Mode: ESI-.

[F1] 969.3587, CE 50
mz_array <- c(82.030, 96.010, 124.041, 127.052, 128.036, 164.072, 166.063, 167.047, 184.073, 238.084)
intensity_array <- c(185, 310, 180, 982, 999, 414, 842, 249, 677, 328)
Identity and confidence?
Fragments with one fitting formula: 124.041 C6H6NO2-, 96.010 C4H2NO2-.

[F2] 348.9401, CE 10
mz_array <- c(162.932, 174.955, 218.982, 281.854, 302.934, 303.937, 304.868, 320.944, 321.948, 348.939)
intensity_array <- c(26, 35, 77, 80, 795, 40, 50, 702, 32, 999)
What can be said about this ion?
Reads as inorganic or metal-containing ion. Confidence 0.80.

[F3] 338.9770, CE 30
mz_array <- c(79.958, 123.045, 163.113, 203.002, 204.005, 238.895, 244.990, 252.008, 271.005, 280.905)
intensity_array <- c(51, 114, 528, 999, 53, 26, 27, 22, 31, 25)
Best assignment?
Fragments with one fitting formula: 123.045 C7H7O2-.

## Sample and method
Organism listed for the study: Homo sapiens
Dataset: Recurrent unidentified spectra of human plasma (consensus spectra)
